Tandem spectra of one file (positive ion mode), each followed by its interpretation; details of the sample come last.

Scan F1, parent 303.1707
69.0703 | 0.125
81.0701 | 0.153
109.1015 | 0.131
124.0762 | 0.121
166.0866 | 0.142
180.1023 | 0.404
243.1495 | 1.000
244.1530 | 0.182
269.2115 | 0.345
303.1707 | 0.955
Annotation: C17H23N2O3+; most likely C17H22N2O3 as [M+H]+. No structure assigned. tR 235 s.
Peak formulas, by exact mass: 303.1707 C17H23N2O3+ precursor; 243.1495 C15H19N2O+ (loss of C2H4O2); 180.1023 C10H14NO2+ (loss of C7H9NO); 166.0866 C9H12NO2+ (loss of C8H11NO); 124.0762 C7H10NO+ (loss of C10H13NO2); 109.1015 C8H13+ (loss of C9H10N2O3); 81.0701 C6H9+; 69.0703 C5H9+
Structure candidates for C17H22N2O3 [M+H]+, most likely first: CCC1=C(C)C(=O)NC1=Cc1[nH]c(C)c(CCC(=O)O)c1C 14%; C=CC1=C(C)C(Cc2[nH]cc(CCC(=O)OC)c2C)NC1=O 5%; CCC1=C(C)C(=O)NC1=Cc1cc(C)c(CCCC(=O)O)[nH]1 3%; something else 78%

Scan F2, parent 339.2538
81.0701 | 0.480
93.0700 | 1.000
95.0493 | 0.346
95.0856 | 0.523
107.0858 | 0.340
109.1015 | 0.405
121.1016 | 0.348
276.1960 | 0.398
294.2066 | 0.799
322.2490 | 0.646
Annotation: Small ions: 121.1016 C9H13+, 109.1015 C8H13+, 107.0858 C8H11+, 95.0856 C7H11+, 95.0493 C6H7O+, 93.0700 C7H9+, 81.0701 C6H9+. tR 236 s.

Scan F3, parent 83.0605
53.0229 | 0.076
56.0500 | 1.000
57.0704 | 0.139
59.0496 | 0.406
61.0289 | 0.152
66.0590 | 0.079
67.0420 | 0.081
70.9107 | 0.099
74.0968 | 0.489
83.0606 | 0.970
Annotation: Tentatively Fomepizole, Cc1cn[nH]c1 (C4H6N2, [M+H]+). tR 237 s.

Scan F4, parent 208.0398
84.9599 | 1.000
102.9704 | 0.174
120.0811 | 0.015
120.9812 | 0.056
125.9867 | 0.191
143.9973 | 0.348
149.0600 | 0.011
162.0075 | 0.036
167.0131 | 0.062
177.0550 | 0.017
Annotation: Likely calcium adduct ion: CaC7H10N3O2+. tR 237 s.

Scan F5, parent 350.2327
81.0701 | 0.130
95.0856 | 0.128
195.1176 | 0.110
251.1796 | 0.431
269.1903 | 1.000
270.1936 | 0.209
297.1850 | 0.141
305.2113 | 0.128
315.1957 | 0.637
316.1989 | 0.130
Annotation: [M+NH4]+ of C20H28O4; a weak lead is CC(C)(O)c1ccc2c(c1)C(O)CC1C(C)(C(=O)O)CCCC21C or something close to it. tR 238 s.
Peak formulas, by exact mass: 315.1957 C20H27O3+ (loss of H2O + NH3); 305.2113 C19H29O3+ (loss of CH3NO); 297.1850 C20H25O2+ (loss of 2 H2O + NH3); 269.1903 C19H25O+ (loss of CH7NO3); 251.1796 C19H23+ (loss of CH9NO4); 95.0856 C7H11+; 81.0701 C6H9+
Structure candidates for C20H28O4 [M+NH4]+, most likely first: CC(C)(O)c1ccc2c(c1)C(O)CC1C(C)(C(=O)O)CCCC21C 27%; CC(CO)c1ccc2c(c1)C(O)CC1C(C)(C(=O)O)CCCC21C 12%; 1beta,7beta-Dihydroxydehydroabietic acid, CC(C)c1ccc2c(c1)C(O)CC1C(C)(C(=O)O)CCC(O)C21C 5%; CC(C)(O)c1ccc2c(c1)CCC1C(C)(C(=O)O)CCC(O)C21C 3%; CC(O)(CO)c1ccc2c(c1)CCC1C(C)(C(=O)O)CCCC21C 3%; something else 50%

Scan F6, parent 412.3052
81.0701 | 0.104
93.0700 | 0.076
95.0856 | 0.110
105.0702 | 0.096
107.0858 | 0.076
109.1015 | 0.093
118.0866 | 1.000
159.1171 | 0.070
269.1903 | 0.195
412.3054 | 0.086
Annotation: Ion formula probably C23H42NO5+. tR 238 s.
Peak formulas, by exact mass: 412.3054 C23H42NO5+ precursor; 159.1171 C12H15+; 118.0866 C5H12NO2+; 109.1015 C8H13+; 107.0858 C8H11+; 105.0702 C8H9+; 95.0856 C7H11+; 93.0700 C7H9+; 81.0701 C6H9+

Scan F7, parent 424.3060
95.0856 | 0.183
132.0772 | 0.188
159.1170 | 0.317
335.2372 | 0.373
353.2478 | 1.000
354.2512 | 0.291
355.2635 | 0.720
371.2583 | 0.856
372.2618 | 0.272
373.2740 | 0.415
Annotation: [M+NH4]+ of C24H38O5; a weak lead is 3-alpha-7-beta-12-keto, CC(CCC(=O)O)C1CCC2C3C(O)CC4CC(O)CCC4(C)C3CC(=O)C12C or something close to it. Likely class: Steroids and steroid derivatives. tR 239 s.
Peak formulas, by exact mass: 371.2583 C24H35O3+ (loss of 2 H2O + NH3); 353.2478 C24H33O2+ (loss of H9NO3); 335.2372 C24H31O+ (loss of H11NO4); 159.1170 C12H15+; 95.0856 C7H11+
Structure candidates for C24H38O5 [M+NH4]+, most likely first: 3-alpha-7-beta-12-keto, CC(CCC(=O)O)C1CCC2C3C(O)CC4CC(O)CCC4(C)C3CC(=O)C12C 16%; CC(CCC(=O)O)C1CCC2C3C(O)C(=O)C4CC(O)CCC4(C)C3CCC12C 8%; CC(CCC(=O)O)C1CCC2C3CCC4CC(O)CCC4(C)C3CC(=O)OC12C 6%; CC(CCC(=O)O)C1CCC2C3C(O)CC4CC(O)CCC4(C)C3C(=O)CC12C 4%; 3alpha,12beta-Dihydroxy-11-oxo-5beta-cholan-24-oic Acid, CC(CCC(=O)O)C1CCC2C3CCC4CC(O)CCC4(C)C3C(=O)C(O)C12C 4%; something else 62%

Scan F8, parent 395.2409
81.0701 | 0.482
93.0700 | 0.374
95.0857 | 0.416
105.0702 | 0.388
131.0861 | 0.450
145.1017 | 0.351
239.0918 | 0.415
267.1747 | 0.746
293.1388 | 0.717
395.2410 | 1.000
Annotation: Small ions: 145.1017 C11H13+, 131.0861 C10H11+, 105.0702 C8H9+, 95.0857 C7H11+, 93.0700 C7H9+, 81.0701 C6H9+. tR 241 s.

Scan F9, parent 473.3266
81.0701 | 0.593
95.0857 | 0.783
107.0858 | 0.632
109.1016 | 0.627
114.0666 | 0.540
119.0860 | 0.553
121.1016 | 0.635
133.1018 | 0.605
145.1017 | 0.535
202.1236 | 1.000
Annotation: Small ions: 145.1017 C11H13+, 133.1018 C10H13+, 121.1016 C9H13+, 119.0860 C9H11+, 114.0666 C4H8N3O+, 109.1016 C8H13+, 107.0858 C8H11+, 95.0857 C7H11+, 81.0701 C6H9+. tR 242 s.

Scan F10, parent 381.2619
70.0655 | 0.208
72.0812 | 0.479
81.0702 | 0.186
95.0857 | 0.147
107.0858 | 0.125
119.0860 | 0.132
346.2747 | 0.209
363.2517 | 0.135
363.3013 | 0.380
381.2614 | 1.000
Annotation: Neutral losses: H2O to 363.2517. Small ions: 119.0860 C9H11+, 107.0858 C8H11+, 95.0857 C7H11+, 81.0702 C6H9+, 72.0812 C4H10N+, 70.0655 C4H8N+. tR 243 s.

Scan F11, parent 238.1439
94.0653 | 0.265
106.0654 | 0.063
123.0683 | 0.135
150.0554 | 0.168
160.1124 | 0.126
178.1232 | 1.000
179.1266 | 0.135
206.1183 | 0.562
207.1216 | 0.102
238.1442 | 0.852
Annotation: C13H20NO3+; most likely C13H19NO3 as [M+H]+. No structure assigned. tR 245 s.
Peak formulas, by exact mass: 238.1442 C13H20NO3+ precursor; 206.1183 C12H16NO2+ (loss of CH4O); 178.1232 C11H16NO+ (loss of C2H4O2); 160.1124 C11H14N+ (loss of C2H6O3); 150.0554 C8H8NO2+ (loss of C5H12O); 123.0683 C7H9NO+•; 106.0654 C7H8N+ (loss of C6H12O3); 94.0653 C6H8N+ (loss of C7H12O3)

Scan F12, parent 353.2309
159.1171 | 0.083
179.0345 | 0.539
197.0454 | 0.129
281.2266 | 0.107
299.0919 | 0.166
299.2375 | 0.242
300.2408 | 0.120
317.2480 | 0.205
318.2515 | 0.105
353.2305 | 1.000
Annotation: Small ions: 159.1171 C12H15+. tR 247 s.

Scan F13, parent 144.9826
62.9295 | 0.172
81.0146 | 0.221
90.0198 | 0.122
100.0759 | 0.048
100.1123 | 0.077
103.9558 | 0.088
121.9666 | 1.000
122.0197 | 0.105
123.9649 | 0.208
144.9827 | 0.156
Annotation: Reads as inorganic or metal-containing ion. A better scan would help confirm this. tR 248 s.

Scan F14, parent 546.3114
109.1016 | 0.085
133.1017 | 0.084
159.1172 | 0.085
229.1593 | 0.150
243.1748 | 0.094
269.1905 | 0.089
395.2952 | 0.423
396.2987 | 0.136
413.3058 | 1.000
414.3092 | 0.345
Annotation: Ion formula probably C27H48NO8S+. tR 249 s.

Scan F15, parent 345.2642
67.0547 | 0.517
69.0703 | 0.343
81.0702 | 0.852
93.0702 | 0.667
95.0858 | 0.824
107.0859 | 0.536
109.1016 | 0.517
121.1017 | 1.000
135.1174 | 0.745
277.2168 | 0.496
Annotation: Tentatively the lipid FA 18:1;O3 methyl ester (C19H36O5, [M+H]+). tR 250 s.
Peak formulas, by exact mass: 277.2168 C18H29O2+ (loss of CH8O3); 135.1174 C10H15+; 121.1017 C9H13+; 109.1016 C8H13+; 107.0859 C8H11+; 95.0858 C7H11+; 93.0702 C7H9+; 81.0702 C6H9+; 69.0703 C5H9+; 67.0547 C5H7+

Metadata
Organism: Mus musculus
Instrument: Q Exactive
Study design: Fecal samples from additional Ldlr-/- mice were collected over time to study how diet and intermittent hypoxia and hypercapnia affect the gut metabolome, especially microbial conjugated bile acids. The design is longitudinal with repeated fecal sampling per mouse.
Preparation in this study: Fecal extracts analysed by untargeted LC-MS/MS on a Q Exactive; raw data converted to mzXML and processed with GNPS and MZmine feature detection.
Material: feces
Title: ApoE hypoxia additional mice for 3D mouse manuscript
